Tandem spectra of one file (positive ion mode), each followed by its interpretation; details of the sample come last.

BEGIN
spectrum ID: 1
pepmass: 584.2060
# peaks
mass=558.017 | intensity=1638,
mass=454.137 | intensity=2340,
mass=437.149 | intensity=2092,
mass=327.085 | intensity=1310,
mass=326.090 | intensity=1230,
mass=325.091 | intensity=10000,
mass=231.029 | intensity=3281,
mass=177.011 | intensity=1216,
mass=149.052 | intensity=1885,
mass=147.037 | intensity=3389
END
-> Candidate ion formulas, none certain: C26H32F2N3O10+ (88% of fragment height). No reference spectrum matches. It comes off at 1.6 min.

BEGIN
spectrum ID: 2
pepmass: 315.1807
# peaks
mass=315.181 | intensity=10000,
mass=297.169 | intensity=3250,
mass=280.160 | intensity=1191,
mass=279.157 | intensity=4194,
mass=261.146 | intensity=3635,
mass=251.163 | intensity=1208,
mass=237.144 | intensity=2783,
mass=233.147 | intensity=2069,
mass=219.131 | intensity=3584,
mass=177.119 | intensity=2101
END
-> Best ion formula, uncertain: C16H27O6+. It comes off at 2.1 min.

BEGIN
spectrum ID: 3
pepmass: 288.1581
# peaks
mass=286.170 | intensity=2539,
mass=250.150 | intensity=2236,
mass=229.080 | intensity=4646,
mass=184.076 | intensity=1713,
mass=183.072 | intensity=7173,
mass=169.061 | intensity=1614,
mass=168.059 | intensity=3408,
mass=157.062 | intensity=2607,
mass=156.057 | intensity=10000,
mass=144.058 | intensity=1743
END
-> No formula scored well. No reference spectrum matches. It comes off at 2.3 min.

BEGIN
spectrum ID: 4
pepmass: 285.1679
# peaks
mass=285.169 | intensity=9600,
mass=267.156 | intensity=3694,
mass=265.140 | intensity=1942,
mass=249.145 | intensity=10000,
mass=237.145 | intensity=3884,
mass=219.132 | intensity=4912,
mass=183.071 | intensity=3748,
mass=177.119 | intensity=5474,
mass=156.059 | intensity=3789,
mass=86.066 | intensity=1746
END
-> Precursor loses H2O to 267.156, 2 H2O to 249.145. No formula scored well. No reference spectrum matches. It comes off at 2.3 min.

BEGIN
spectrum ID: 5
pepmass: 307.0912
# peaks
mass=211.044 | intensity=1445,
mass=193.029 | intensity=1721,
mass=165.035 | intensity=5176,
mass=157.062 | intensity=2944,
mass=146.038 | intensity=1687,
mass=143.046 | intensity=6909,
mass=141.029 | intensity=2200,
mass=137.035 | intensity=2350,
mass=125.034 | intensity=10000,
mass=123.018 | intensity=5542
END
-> Fragments with one fitting formula: 141.029 C5H5N2O3+, 125.034 C5H5N2O2+, 123.018 C5H3N2O2+. No formula scored well. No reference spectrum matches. It comes off at 2.3 min.

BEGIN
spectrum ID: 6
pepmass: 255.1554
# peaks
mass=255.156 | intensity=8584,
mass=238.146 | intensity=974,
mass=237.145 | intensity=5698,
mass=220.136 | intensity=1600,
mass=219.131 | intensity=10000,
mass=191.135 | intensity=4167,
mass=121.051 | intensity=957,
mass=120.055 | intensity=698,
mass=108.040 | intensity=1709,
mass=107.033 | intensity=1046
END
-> Precursor loses H2O to 237.145. Fragments with one fitting formula: 120.055 C6H6N3+. No formula scored well. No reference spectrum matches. It comes off at 2.4 min.

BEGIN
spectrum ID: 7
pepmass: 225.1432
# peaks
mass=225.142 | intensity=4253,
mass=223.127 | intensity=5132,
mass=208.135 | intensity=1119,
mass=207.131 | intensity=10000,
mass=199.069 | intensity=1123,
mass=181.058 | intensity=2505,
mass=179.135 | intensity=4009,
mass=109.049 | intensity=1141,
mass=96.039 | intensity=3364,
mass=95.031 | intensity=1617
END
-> Precursor loses H2O to 207.131. Fragments with one fitting formula: 109.049 C3H9O4+. No formula scored well. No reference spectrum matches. It comes off at 2.6 min.

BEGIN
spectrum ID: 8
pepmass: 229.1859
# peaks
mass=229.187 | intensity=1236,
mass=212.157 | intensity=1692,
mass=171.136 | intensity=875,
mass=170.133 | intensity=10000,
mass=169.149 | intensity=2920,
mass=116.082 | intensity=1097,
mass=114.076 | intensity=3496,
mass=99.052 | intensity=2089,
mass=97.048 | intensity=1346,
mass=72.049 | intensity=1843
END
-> No formula scored well. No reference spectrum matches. It comes off at 2.6 min.

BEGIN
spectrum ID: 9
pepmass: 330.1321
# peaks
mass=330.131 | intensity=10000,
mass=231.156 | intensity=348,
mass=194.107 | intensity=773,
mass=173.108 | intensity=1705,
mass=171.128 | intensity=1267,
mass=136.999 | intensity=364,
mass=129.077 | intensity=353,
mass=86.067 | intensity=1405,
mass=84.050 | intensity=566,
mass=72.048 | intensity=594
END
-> Fragments with one fitting formula: 173.108 C11H13N2+. No formula scored well. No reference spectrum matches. It comes off at 2.7 min.

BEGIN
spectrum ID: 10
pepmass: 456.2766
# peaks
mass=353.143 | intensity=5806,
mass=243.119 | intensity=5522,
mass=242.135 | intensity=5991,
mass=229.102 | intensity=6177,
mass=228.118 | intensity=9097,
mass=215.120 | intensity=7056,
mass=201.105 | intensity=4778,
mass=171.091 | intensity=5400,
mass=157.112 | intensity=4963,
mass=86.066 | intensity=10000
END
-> Fragments with one fitting formula: 171.091 C11H11N2+. No formula scored well. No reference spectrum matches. It comes off at 2.8 min.

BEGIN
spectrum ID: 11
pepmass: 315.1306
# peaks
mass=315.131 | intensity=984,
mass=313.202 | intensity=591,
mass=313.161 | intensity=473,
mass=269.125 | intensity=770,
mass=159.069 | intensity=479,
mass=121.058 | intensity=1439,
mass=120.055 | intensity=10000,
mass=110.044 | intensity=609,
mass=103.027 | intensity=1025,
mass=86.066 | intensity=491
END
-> Fragments with one fitting formula: 120.055 C6H6N3+. Candidate ion formulas, none certain: C12H19N4O6+ (54% of fragment height). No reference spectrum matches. It comes off at 2.9 min.

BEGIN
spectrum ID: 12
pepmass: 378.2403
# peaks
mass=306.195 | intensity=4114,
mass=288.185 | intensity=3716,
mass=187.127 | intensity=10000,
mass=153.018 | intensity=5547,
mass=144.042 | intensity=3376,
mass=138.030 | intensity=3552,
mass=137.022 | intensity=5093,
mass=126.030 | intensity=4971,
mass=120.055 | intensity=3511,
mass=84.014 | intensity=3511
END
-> Fragments with one fitting formula: 120.055 C6H6N3+. No formula scored well. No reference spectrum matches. It comes off at 2.9 min.

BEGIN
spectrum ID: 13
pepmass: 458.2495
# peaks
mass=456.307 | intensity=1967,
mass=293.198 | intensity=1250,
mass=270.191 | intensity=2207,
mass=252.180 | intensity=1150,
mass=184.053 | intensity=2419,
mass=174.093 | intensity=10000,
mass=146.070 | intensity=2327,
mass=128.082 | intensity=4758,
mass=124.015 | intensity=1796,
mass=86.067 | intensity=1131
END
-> No formula scored well. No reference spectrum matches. It comes off at 3.7 min.

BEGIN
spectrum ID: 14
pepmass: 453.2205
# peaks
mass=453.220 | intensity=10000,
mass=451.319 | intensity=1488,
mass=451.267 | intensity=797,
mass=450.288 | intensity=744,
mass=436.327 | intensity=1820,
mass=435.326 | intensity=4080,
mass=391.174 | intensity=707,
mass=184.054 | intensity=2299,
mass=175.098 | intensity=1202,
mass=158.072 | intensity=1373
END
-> No formula scored well. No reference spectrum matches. It comes off at 4.1 min.

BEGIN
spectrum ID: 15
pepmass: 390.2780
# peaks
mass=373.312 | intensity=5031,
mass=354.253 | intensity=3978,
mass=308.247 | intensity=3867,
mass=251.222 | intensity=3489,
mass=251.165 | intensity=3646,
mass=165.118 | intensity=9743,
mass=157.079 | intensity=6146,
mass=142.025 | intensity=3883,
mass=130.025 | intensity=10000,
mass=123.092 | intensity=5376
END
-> Fragments with one fitting formula: 123.092 C7H11N2+. No formula scored well. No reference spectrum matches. It comes off at 4.5 min.

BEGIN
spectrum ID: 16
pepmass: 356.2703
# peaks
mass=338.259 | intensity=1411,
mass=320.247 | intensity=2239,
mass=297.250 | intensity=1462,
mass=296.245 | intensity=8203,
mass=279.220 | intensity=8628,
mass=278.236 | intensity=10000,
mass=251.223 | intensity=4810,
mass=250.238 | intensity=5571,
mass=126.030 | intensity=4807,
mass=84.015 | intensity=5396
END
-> Precursor loses H2O to 338.259, 2 H2O to 320.247. No formula scored well. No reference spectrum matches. It comes off at 4.9 min.

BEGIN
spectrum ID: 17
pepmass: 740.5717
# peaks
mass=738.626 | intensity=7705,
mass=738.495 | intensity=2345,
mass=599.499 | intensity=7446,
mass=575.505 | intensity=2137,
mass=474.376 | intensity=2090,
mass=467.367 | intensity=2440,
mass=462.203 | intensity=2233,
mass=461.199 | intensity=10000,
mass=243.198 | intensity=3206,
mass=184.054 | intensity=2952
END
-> No formula scored well. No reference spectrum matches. It comes off at 6.6 min.

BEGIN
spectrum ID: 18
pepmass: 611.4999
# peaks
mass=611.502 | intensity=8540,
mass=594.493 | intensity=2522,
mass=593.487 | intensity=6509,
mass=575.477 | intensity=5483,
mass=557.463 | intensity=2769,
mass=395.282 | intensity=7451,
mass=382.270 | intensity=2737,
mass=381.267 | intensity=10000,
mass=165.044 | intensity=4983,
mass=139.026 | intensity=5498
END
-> Precursor loses H2O to 593.487, 2 H2O to 575.477. No formula scored well. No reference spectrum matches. It comes off at 6.6 min.

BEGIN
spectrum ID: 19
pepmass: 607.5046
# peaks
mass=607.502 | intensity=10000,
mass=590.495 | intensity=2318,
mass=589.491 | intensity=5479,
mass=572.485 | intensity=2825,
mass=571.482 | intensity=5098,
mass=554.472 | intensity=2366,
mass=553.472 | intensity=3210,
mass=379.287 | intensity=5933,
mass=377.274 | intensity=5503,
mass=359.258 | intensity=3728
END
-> Precursor loses H2O to 589.491, 2 H2O to 571.482, 3 H2O to 553.472. No formula scored well. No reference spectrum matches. It comes off at 6.7 min.

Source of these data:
Source: Ramaria araiospora var. araiospora
MS platform: impact HD
Material: mushroom fruiting body tissue
Setting: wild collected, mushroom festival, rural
Extract: methanol
Project: Mount Pisgah Mushrooms 2019 Samples
